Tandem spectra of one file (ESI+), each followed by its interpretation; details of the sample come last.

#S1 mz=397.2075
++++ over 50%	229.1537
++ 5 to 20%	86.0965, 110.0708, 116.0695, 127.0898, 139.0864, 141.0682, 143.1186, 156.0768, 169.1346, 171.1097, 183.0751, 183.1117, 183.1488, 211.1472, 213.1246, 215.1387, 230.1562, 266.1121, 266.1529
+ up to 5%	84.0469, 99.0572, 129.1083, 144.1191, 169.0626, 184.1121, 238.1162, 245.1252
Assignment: C18H29N4O6+; most likely C18H28N4O6 as [M+H]+. No structure assigned. A better scan would help confirm this. Observed at 3.8 min.
Peak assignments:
  86.0965 C5H12N+
  99.0572 C4H7N2O+
  110.0708 C5H8N3+
  139.0864 C7H11N2O+
  141.0682 C6H9N2O2+
  143.1186 C7H15N2O+
  156.0768 C6H10N3O2+
  169.0626 C7H9N2O3+
  169.1346 C9H17N2O+
  183.1117 C9H15N2O2+
  183.1488 C10H19N2O+
  184.1121 C13H14N+
  213.1246 C10H17N2O3+
  215.1387 C10H19N2O3+
  229.1537 C11H21N2O3+
  245.1252 C9H17N4O4+
  266.1121 C12H16N3O4+
  266.1529 C13H20N3O3+
Chance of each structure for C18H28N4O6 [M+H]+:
  CCC(C)C(NC(=O)C1CCCN1C(=O)CNC(=O)C1CCC(=O)N1)C(=O)O (in silico) (0.10)
  CC(C)CC(NC(=O)C1CCCN1C(=O)CNC(=O)C1CCC(=O)N1)C(=O)O (in silico) (0.05)
  other (0.85)

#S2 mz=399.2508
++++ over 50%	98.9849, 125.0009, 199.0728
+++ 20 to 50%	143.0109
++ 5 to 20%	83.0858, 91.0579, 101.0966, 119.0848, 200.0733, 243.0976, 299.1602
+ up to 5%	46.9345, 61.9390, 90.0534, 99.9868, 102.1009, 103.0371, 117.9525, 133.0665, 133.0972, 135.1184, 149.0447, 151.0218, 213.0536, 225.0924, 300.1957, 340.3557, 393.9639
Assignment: [M+H]+ of C18H39O7P, probably Tri(butoxyethyl)phosphate, CCCCOCCOP(=O)(OCCOCCCC)OCCOCCCC. Observed at 7.7 min.
Peak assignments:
  83.0858 C6H11+
  98.9849 H4O4P+
  101.0966 C6H13O+ (piece *CCOCCCC)
  119.0848 C9H11+
  125.0009 C2H6O4P+
  135.1184 C10H15+
  143.0109 C2H8O5P+
  199.0728 C6H16O5P+
  243.0976 C8H20O6P+
  299.1602 C12H28O6P+ (piece *OP(=O)(OCCOCCCC)OCCOCCCC)
Chance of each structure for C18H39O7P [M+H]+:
  Tri(butoxyethyl)phosphate, CCCCOCCOP(=O)(OCCOCCCC)OCCOCCCC (0.74)
  other (0.26)

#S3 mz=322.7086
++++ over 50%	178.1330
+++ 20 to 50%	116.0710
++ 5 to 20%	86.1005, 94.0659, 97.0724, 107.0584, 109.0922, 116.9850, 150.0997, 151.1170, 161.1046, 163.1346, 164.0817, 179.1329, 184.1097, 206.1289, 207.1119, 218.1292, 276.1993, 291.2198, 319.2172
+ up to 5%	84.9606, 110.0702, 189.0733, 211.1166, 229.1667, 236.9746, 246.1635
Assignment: Fragments with one fitting formula: 116.0710 C5H10NO2+, 94.0659 C6H8N+. No formula scored well. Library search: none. Observed at 5.4 min.

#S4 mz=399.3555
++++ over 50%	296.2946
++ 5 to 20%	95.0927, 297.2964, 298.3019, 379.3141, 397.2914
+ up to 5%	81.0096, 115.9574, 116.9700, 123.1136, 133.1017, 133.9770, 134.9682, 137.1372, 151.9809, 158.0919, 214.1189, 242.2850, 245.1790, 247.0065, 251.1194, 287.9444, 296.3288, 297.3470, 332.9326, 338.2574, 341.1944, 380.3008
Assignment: Best ion formula, uncertain: C23H47N2O3+. Observed at 7.5 min.
Peak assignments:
  81.0096 C3HN2O+
  296.2946 C19H38NO+
Chance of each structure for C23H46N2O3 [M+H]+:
  pendecamaine, CCCCCCCCCCCCCCCC(=O)NCCC[N+](C)(C)CC(=O)[O-] (0.47)
  other (0.53)

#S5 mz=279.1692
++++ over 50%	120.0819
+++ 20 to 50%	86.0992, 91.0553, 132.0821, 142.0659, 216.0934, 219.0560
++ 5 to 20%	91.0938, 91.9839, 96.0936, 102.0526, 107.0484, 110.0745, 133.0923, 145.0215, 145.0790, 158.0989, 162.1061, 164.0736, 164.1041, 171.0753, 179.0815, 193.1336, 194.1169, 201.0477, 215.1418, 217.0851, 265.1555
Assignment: Best ion formula, uncertain: C15H23N2O3+. A better scan would help confirm this. Some main peaks are unassigned, so the spectrum may be mixed. Observed at 3.7 min.

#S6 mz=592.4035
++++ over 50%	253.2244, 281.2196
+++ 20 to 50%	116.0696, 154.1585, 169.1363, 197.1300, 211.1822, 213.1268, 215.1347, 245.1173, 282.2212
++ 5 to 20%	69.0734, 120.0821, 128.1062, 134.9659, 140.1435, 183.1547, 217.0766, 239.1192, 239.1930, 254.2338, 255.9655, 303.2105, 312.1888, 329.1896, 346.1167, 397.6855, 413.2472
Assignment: Fragments with one fitting formula: 154.1585 C10H20N+, 140.1435 C9H18N+, 116.0696 C5H10NO2+. No formula scored well. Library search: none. Observed at 5.9 min.

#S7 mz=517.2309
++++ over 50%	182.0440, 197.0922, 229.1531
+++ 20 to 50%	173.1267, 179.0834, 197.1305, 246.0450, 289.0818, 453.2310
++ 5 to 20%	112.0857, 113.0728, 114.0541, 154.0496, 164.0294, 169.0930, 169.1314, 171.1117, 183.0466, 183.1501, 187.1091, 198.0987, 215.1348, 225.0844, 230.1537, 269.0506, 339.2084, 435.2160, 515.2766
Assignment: Fragments with one fitting formula: 113.0728 C5H9N2O+. No formula scored well. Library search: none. Observed at 3.6 min.

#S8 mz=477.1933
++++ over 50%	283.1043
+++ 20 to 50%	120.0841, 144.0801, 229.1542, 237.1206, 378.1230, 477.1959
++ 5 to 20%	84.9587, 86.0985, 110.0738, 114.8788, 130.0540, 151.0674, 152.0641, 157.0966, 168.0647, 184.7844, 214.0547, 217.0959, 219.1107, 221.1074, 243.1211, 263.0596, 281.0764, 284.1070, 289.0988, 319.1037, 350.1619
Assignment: C20H30N4NaO8+; most likely C20H30N4O8 as [M+Na]+. No structure assigned. Another ion of the same compound would help confirm this. Observed at 1.7 min.
Peak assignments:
  86.0985 C5H12N+
  263.0596 C5H12N4NaO7+
  378.1230 C18H20NO8+ (loss of C2H10N3Na)
  477.1959 C20H30N4NaO8+ precursor

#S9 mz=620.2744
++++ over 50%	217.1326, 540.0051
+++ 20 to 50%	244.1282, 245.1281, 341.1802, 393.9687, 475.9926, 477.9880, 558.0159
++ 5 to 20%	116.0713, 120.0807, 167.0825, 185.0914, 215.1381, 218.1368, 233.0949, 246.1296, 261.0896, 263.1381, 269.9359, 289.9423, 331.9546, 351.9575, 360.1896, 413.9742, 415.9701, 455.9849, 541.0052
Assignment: C29H42N5O8S+; most likely C29H41N5O8S as [M+H]+. No structure assigned. Some main peaks are unassigned, so the spectrum may be mixed. Observed at 4.7 min.

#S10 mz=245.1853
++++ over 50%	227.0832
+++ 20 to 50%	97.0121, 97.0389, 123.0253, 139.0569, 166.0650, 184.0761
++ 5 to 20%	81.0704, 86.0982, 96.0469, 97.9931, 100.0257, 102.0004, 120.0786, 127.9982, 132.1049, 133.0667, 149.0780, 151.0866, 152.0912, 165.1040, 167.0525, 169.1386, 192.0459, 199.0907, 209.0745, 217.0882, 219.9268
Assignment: Fragments with one fitting formula: 86.0982 C5H12N+. No formula scored well. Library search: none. Observed at 3.3 min.

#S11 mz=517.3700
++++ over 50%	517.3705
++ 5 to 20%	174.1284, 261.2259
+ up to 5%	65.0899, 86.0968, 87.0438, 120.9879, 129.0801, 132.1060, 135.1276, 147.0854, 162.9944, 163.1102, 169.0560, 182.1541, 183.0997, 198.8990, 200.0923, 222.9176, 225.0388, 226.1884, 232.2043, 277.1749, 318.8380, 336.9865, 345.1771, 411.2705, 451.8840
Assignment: Fragments with one fitting formula: 87.0438 C4H7O2+, 86.0968 C5H12N+. Commonly read as 86.0968 (leucine or isoleucine immonium), though other structures fit. No formula scored well. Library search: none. Observed at 8.1 min.

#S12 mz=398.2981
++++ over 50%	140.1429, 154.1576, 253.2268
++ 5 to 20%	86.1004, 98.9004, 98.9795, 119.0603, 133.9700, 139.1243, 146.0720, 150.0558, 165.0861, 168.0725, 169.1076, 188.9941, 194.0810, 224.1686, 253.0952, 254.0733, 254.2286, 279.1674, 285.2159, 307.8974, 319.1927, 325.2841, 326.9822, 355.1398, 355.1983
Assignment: Fragments with one fitting formula: 140.1429 C9H18N+, 139.1243 C8H15N2+. No formula scored well. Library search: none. Observed at 6.4 min.

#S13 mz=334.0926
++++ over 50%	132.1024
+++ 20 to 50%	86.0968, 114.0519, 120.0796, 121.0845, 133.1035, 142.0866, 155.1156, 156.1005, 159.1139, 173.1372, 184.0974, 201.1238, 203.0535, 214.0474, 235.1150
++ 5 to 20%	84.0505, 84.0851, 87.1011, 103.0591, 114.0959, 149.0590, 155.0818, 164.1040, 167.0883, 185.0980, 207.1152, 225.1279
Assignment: Fragments with one fitting formula: 86.0968 C5H12N+. Commonly read as 86.0968 (leucine or isoleucine immonium), though other structures fit. No formula scored well. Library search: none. Observed at 0.4 min.

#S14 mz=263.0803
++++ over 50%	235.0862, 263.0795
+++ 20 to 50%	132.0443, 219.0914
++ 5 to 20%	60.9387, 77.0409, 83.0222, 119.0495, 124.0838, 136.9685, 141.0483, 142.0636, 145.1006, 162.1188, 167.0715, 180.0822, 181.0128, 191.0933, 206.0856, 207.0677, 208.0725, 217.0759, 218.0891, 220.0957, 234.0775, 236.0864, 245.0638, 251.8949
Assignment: Best ion formula, uncertain: C16H11N2O2+. Observed at 6.6 min.

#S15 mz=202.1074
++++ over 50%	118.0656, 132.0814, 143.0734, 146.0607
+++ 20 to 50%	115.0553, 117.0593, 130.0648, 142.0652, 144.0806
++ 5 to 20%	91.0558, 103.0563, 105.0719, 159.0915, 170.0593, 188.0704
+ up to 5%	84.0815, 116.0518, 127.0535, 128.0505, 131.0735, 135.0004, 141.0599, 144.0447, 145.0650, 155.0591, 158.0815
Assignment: No formula scored well. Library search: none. Observed at 0.9 min.

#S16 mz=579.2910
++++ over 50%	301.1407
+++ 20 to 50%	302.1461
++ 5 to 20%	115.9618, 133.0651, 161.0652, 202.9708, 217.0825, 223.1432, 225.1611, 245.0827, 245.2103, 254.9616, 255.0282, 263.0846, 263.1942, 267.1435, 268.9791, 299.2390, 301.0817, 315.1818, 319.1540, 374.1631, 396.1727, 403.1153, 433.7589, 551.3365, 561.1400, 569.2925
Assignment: Best ion formula, uncertain: C32H44NaO8+. Another ion of the same compound would help confirm this. Observed at 7.8 min.
Peak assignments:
  133.0651 C9H9O+
  217.0825 C11H14NaO3+
  245.0827 C14H13O4+
  245.2103 C14H29O3+
  267.1435 C11H23O7+
  301.0817 C18H14NaO3+
  301.1407 C16H22NaO4+

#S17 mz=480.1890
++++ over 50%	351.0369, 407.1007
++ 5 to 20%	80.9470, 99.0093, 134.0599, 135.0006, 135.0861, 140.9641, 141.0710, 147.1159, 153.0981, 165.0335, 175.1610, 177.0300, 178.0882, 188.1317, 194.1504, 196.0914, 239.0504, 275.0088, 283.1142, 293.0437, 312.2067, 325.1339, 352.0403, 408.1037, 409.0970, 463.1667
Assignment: Precursor loses NH3 to 463.1667. Fragments with one fitting formula: 99.0093 C4H3O3+. No formula scored well. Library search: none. Observed at 7.3 min.

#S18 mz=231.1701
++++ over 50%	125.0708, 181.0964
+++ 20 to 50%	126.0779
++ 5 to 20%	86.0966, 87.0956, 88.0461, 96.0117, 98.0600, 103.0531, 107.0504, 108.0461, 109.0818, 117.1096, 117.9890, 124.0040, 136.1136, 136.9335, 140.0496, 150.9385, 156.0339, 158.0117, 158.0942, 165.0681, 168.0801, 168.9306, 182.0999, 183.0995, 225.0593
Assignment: Fragments with one fitting formula: 86.0966 C5H12N+. No formula scored well. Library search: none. Observed at 2.4 min.

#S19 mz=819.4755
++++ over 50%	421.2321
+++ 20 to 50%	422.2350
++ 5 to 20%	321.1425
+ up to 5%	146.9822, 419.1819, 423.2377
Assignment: Best ion formula, uncertain: C36H78NaO14P2+. Observed at 7.7 min.

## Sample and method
Instrument: maxis
Preparation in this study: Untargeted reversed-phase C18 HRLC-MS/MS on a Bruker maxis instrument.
Medium: RPMI
Run type: medium control
Study: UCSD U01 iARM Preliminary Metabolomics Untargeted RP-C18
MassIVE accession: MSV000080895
